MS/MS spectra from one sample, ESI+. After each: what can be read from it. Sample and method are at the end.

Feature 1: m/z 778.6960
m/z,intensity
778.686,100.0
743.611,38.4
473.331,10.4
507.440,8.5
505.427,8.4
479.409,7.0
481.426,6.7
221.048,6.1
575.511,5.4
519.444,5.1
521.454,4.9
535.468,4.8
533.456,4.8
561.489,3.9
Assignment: Composition C48H92NO6+; not identified further. Class: Glycerolipids. Elutes at 9.7 min.
Fragment ions: m/z 778.686 C48H92NO6+ (precursor) | m/z 561.489 C36H65O4+ | m/z 535.468 C34H63O4+ | m/z 533.456 C34H61O4+ | m/z 521.454 C33H61O4+ | m/z 519.444 C33H59O4+ | m/z 507.440 C32H59O4+ | m/z 505.427 C32H57O4+ | m/z 481.426 C30H57O4+ | m/z 479.409 C30H55O4+

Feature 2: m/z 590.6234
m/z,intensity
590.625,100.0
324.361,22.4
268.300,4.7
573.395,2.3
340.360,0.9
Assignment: Tentative composition C40H80NO+. Elutes at 9.4 min.
Fragment ions: m/z 590.625 C40H80NO+ (precursor) | m/z 324.361 C22H46N+ | m/z 268.300 C18H38N+
Candidates for C40H79NO [M+H]+, with the chance of each: N-[(E)-docos-13-enyl]octadecanamide, CCCCCCCCC=CCCCCCCCCCCCCNC(=O)CCCCCCCCCCCCCCCCC (0.42) | N-[(Z)-octadec-9-enyl]docosanamide, CCCCCCCCC=CCCCCCCCCNC(=O)CCCCCCCCCCCCCCCCCCCCC (0.21) | other (0.37)

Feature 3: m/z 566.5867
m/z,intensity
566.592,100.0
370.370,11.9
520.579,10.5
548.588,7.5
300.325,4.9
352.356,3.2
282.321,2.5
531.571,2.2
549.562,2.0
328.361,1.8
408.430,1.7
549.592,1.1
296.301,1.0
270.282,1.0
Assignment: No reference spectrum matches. Formula: undetermined. Neutral losses: NH3 to 549.562, CH2O2 to 520.579. Elutes at 9.5 min.

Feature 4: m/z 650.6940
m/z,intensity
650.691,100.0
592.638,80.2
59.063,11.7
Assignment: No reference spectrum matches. Candidate ion formulas, none certain: C42H88N3O+ (71% of fragment height). Elutes at 9.6 min.

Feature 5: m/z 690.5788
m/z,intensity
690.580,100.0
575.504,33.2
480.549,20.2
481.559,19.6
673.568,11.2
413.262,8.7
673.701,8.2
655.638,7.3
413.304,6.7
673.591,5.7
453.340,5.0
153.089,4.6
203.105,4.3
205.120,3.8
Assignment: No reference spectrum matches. Formula: undetermined. Elutes at 9.5 min.

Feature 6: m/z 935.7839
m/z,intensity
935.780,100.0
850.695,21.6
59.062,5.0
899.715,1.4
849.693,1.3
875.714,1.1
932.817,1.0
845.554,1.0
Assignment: Tentative composition C59H103N2O6+. Another ion of the same compound would help confirm this. Elutes at 9.9 min.
Fragment ions: m/z 935.780 C59H103N2O6+ (precursor) | m/z 875.714 C57H95O6+ (C2H8N2 lost) | m/z 850.695 C54H92NO6+ (C5H11N lost) | m/z 849.693 C55H93O6+ (C4H10N2 lost)

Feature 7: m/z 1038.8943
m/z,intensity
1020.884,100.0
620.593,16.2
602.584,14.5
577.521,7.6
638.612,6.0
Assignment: C62H120NO10+; most likely C62H119NO10 as [M+H]+. No structure assigned. Class: Sphingolipids. Elutes at 9.7 min.
Fragment ions: m/z 1020.884 C62H118NO9+ (H2O lost) | m/z 638.612 C40H80NO4+ | m/z 620.593 C40H78NO3+ | m/z 602.584 C40H76NO2+ | m/z 577.521 C37H69O4+
Candidates for C62H119NO10 [M+H]+, with the chance of each: CCCCCCCCCCCCCC=CC(O)C(COC1OC(CO)C(O)C(O)C1OC(=O)CCCCCCCCCCCCCCC)NC(=O)C(O)CCCCCCCCCCCCCCCCCCCC (0.08) | CCCCCCCCCCCC=CC(O)C(COC1OC(CO)C(O)C(O)C1OC(=O)CCCCCCCCCCCCCCC)NC(=O)C(O)CCCCCCCCCCCCCCCCCCCCCC (0.05) | other (0.87)

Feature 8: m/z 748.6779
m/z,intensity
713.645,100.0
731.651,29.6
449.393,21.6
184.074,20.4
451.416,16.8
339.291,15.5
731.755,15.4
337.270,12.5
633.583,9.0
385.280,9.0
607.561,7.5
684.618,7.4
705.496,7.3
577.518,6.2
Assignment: Tentative composition C47H90NO5+. A better scan would help confirm this. Elutes at 9.4 min.
Fragment ions: m/z 731.651 C47H87O5+ (NH3 lost) | m/z 713.645 C47H85O4+ (H2O + NH3 lost) | m/z 633.583 C41H77O4+ | m/z 607.561 C39H75O4+ | m/z 577.518 C37H69O4+ | m/z 451.416 C29H55O3+ | m/z 184.074 C12H10NO+

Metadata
Source: Mus musculus
Study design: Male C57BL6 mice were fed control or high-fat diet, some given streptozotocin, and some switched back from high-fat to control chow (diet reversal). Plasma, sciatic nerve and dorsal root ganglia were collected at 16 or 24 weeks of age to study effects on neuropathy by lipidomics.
Sample metadata: time: 24 weeks of age; strain: C57BL/6; material: dorsal root ganglia; treatment: high-fat diet
Data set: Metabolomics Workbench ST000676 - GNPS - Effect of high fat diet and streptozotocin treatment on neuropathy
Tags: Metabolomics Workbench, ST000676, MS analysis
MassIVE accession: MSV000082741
